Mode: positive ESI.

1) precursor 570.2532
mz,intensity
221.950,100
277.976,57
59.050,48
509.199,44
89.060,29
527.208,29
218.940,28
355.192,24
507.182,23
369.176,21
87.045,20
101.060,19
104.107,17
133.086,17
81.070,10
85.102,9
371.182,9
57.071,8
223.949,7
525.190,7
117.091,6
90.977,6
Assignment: Low-mass fragments fit 133.086 C6H13O3+, 117.091 C6H13O2+, 104.107 C5H14NO+, 101.060 C5H9O2+, 89.060 C4H9O2+, 87.045 C4H7O2+, 85.102 C6H13+, 81.070 C6H9+, 59.050 C3H7O+, 57.071 C4H9+. No formula scored well. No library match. Retention time: 2176 s.

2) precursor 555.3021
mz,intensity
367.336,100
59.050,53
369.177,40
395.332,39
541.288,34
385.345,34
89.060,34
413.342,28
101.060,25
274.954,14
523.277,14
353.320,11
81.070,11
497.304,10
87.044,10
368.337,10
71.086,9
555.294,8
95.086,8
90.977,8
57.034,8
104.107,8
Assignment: Precursor loses CH4O to 523.277. Low-mass fragments fit 104.107 C5H14NO+, 101.060 C5H9O2+, 95.086 C7H11+, 89.060 C4H9O2+, 87.044 C4H7O2+, 81.070 C6H9+, 71.086 C5H11+, 59.050 C3H7O+, 57.034 C3H5O+. No formula scored well. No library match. Retention time: 2088 s.

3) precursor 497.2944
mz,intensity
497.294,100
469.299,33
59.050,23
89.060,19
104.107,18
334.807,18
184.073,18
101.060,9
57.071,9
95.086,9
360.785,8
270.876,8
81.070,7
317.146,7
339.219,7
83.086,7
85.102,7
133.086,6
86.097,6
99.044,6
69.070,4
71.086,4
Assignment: Low-mass fragments fit 104.107 C5H14NO+, 101.060 C5H9O2+, 99.044 C5H7O2+, 95.086 C7H11+, 89.060 C4H9O2+, 86.097 C5H12N+, 85.102 C6H13+, 83.086 C6H11+, 81.070 C6H9+, 71.086 C5H11+, 69.070 C5H9+, 59.050 C3H7O+, 57.071 C4H9+. No formula scored well. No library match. Retention time: 2066 s.

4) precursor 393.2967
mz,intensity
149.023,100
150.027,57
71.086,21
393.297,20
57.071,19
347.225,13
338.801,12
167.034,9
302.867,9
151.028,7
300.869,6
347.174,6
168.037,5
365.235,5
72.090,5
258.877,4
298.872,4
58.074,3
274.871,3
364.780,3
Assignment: C22H42NaO4+; most likely C22H42O4 as [M+Na]+. No structure assigned. Retention time: 2159 s.

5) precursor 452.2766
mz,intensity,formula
311.258,100,
218.939,31,
89.060,23,C4H9O2+
280.299,23,
184.074,23,C5H15NO4P+
59.050,19,C3H7O+
69.070,18,C5H9+
57.071,18,C4H9+
86.097,14,C5H12N+
133.086,14,C6H13O3+
313.205,14,C20H27NO2+•
81.070,14,C6H9+
71.086,12,C5H11+
331.216,12,C20H29NO3+•
83.086,12,C6H11+
312.262,12,
85.102,11,C6H13+
95.086,11,C7H11+
67.055,11,C5H7+
99.044,10,C5H7O2+
62.061,10,C2H8NO+
121.102,10,C9H13+
Assignment: The ion is C21H43NO7P+. Class: Glycerophospholipids. (p = 0.99). Retention time: 2091 s.

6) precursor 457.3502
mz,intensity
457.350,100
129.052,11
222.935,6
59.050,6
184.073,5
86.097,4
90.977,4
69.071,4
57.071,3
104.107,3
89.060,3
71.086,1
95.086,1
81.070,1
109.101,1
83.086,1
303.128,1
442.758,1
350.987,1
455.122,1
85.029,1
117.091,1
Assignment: Low-mass fragments fit 117.091 C6H13O2+, 109.101 C8H13+, 104.107 C5H14NO+, 95.086 C7H11+, 89.060 C4H9O2+, 86.097 C5H12N+, 85.029 C4H5O2+, 83.086 C6H11+, 81.070 C6H9+, 71.086 C5H11+, 69.071 C5H9+. No formula scored well. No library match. Retention time: 2130 s.

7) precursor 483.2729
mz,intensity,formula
59.050,100,C3H7O+
311.258,50,
341.305,38,C21H41O3+
117.091,21,C6H13O2+
101.060,16,C5H9O2+
342.308,14,
89.060,9,C4H9O2+
57.034,9,C3H5O+
104.107,9,
155.010,8,C3H8O5P+
62.061,8,
57.071,8,C4H9+
90.977,7,
312.261,6,
83.086,6,C6H11+
97.101,5,C7H13+
71.086,4,C5H11+
85.102,4,C6H13+
81.070,4,C6H9+
135.116,4,C10H15+
109.101,4,C8H13+
85.029,4,C4H5O2+
Assignment: C22H44O9P+; most likely C22H43O9P as [M+H]+. No structure assigned. (p = 0.95). Retention time: 2090 s.

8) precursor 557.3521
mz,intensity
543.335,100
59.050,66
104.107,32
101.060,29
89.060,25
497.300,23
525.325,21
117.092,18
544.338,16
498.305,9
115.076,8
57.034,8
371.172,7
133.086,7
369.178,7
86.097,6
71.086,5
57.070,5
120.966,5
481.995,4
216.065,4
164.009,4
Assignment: Low-mass fragments fit 117.092 C6H13O2+, 115.076 C6H11O2+, 104.107 C5H14NO+, 101.060 C5H9O2+, 89.060 C4H9O2+, 86.097 C5H12N+, 59.050 C3H7O+. No formula scored well. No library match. Retention time: 2115 s.

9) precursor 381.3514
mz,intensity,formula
381.351,100,precursor
347.155,44,
95.086,27,C7H11+
340.798,27,
81.070,23,C6H9+
109.101,22,C8H13+
349.172,21,
97.102,21,C7H13+
59.050,18,
83.086,18,C6H11+
69.071,16,C5H9+
123.117,16,C9H15+
272.874,15,
57.071,15,C4H9+
195.000,14,
121.101,14,C9H13+
245.226,14,C18H29+
161.132,12,C12H17+
149.132,12,C11H17+
285.258,12,C21H33+
163.148,12,C12H19+
331.161,11,
Assignment: The ion is C28H45+. This ion alone may not settle the call. (p = 0.96). Retention time: 2135 s.

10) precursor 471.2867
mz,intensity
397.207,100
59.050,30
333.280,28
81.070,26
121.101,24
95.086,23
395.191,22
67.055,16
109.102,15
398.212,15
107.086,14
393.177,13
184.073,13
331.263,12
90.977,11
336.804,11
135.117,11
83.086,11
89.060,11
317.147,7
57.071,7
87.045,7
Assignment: Low-mass fragments fit 135.117 C10H15+, 121.101 C9H13+, 109.102 C8H13+, 107.086 C8H11+, 95.086 C7H11+, 89.060 C4H9O2+, 87.045 C4H7O2+, 83.086 C6H11+, 81.070 C6H9+, 67.055 C5H7+, 59.050 C3H7O+, 57.071 C4H9+. No formula scored well. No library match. Retention time: 2071 s.

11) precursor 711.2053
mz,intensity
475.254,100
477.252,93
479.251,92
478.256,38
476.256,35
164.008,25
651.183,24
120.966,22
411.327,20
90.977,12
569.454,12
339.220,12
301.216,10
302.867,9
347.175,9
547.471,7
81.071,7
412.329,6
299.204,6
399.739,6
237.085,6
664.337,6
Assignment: Low-mass fragments fit 81.071 C6H9+. No formula scored well. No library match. Retention time: 2066 s.

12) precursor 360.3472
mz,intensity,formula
334.806,100,
81.070,63,C6H9+
329.195,60,
95.086,57,C7H11+
121.101,57,C9H13+
109.101,54,C8H13+
135.117,47,C10H15+
57.071,46,C4H9+
69.071,46,C5H9+
300.254,44,
333.249,42,
83.086,41,C6H11+
90.977,39,
270.877,39,
97.102,36,C7H13+
71.086,32,C5H11+
107.086,31,C8H11+
346.856,28,
93.070,26,C7H9+
123.117,26,C9H15+
67.055,26,C5H7+
55.055,25,C4H7+
Assignment: Best ion formula, uncertain: C21H46NO3+. (p = 0.52). Retention time: 2075 s.
Possible structures for C21H42O3 [M+NH4]+ (probability): Propylene glycol monostearate, CCCCCCCCCCCCCCCCCC(=O)OCC(C)O, p=0.21; something else, p=0.79

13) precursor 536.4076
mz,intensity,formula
104.107,100,C5H14NO+
184.073,15,C5H15NO4P+
299.061,15,
262.253,12,C18H32N+
86.097,9,C5H12N+
167.056,6,
344.978,5,
364.780,5,
523.110,4,
347.168,4,
90.977,4,
349.173,4,
338.799,4,
345.159,4,
340.801,4,
105.110,4,
91.058,4,
Assignment: Likely the lipid LPC O-20:1 (C28H58NO6P, [M+H]+). (p = 0.89). Retention time: 2122 s.

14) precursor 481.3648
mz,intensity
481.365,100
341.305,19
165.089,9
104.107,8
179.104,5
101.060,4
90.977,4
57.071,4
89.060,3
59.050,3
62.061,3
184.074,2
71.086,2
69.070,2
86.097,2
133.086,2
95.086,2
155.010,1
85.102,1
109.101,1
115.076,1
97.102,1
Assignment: Low-mass fragments fit 133.086 C6H13O3+, 115.076 C6H11O2+, 109.101 C8H13+, 104.107 C5H14NO+, 101.060 C5H9O2+, 95.086 C7H11+, 89.060 C4H9O2+, 86.097 C5H12N+, 85.102 C6H13+, 71.086 C5H11+, 69.070 C5H9+, 62.061 C2H8NO+, 59.050 C3H7O+. No formula scored well. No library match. Retention time: 2088 s.

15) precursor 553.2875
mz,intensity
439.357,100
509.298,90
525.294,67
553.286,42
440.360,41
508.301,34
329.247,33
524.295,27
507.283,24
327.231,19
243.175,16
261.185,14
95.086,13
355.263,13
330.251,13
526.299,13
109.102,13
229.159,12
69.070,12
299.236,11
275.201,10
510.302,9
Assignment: Precursor loses CO to 525.294, CO2 to 509.298, CH2O2 to 507.283. Low-mass fragments fit 109.102 C8H13+, 95.086 C7H11+, 69.070 C5H9+. No formula scored well. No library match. Retention time: 2116 s.

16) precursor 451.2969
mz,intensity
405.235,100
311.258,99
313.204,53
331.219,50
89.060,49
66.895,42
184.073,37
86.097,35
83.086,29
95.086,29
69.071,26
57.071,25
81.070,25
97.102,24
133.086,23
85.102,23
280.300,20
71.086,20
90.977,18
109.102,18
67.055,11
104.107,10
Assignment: Low-mass fragments fit 109.102 C8H13+, 104.107 C5H14NO+, 97.102 C7H13+, 95.086 C7H11+, 89.060 C4H9O2+, 86.097 C5H12N+, 85.102 C6H13+, 83.086 C6H11+, 81.070 C6H9+, 71.086 C5H11+, 69.071 C5H9+, 67.055 C5H7+, 57.071 C4H9+. No formula scored well. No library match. Retention time: 2064 s.

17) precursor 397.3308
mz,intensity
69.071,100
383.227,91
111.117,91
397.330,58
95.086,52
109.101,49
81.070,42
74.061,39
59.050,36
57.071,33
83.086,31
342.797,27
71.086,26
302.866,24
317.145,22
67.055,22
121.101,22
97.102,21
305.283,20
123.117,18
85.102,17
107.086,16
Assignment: Low-mass fragments fit 123.117 C9H15+, 121.101 C9H13+, 111.117 C8H15+, 109.101 C8H13+, 107.086 C8H11+, 97.102 C7H13+, 95.086 C7H11+, 85.102 C6H13+, 83.086 C6H11+, 81.070 C6H9+, 74.061 C3H8NO+, 71.086 C5H11+, 69.071 C5H9+, 67.055 C5H7+, 59.050 C3H7O+. No formula scored well. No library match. Retention time: 2107 s.

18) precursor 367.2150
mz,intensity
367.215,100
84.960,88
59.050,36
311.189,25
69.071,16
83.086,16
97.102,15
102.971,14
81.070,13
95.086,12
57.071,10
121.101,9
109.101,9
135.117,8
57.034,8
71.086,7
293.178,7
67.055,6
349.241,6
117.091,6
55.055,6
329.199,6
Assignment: Low-mass fragments fit 135.117 C10H15+, 121.101 C9H13+, 117.091 C6H13O2+, 109.101 C8H13+, 97.102 C7H13+, 95.086 C7H11+, 83.086 C6H11+, 81.070 C6H9+, 71.086 C5H11+, 69.071 C5H9+, 67.055 C5H7+, 59.050 C3H7O+. No formula scored well. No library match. Retention time: 2206 s.

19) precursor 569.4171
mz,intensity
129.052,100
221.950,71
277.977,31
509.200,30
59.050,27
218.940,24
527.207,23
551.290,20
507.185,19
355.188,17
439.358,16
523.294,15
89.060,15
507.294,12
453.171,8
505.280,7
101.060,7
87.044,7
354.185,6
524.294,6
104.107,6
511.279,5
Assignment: Low-mass fragments fit 104.107 C5H14NO+, 101.060 C5H9O2+, 89.060 C4H9O2+, 87.044 C4H7O2+, 59.050 C3H7O+. No formula scored well. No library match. Retention time: 2114 s.

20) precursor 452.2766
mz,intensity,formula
311.258,100,
89.060,30,C4H9O2+
59.050,21,C3H7O+
184.074,19,C5H15NO4P+
218.939,19,
57.071,16,C4H9+
280.300,16,C19H38N+
62.061,14,C2H8NO+
133.086,13,C6H13O3+
71.086,12,C5H11+
95.086,12,C7H11+
90.977,12,
109.102,12,C8H13+
87.045,12,C4H7O2+
313.205,12,C20H27NO2+•
81.070,11,C6H9+
83.086,11,C6H11+
104.107,11,C5H14NO+
69.071,11,C5H9+
121.101,9,C9H13+
85.102,6,C6H13+
97.101,6,C7H13+
Assignment: The ion is C21H43NO7P+. Class: Glycerophospholipids. (p = 0.99). Retention time: 2130 s.

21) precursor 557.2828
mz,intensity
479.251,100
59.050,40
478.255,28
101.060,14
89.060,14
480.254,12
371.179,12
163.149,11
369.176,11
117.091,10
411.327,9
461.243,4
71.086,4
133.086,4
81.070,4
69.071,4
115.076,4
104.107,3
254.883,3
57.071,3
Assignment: Low-mass fragments fit 163.149 C12H19+, 117.091 C6H13O2+, 101.060 C5H9O2+, 89.060 C4H9O2+, 59.050 C3H7O+. Tentative formulas, best first: C28H42N2NaO8+ (score 0.19, explains 85%). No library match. Retention time: 2067 s.

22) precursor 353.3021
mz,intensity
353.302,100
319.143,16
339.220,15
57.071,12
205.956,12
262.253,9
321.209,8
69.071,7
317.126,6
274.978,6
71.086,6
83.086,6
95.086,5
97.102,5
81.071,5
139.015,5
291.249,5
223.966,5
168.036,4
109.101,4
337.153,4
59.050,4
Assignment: Low-mass fragments fit 109.101 C8H13+, 97.102 C7H13+, 95.086 C7H11+, 83.086 C6H11+, 81.071 C6H9+, 71.086 C5H11+, 69.071 C5H9+, 59.050 C3H7O+. No formula scored well. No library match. Retention time: 2157 s.

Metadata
Species: Bathymodiolus azoricus
MS platform: Q Exactive
Preparation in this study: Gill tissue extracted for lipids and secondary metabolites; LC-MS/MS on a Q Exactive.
Material: gill tissue
Data set: Bathymodiolus comp
Repository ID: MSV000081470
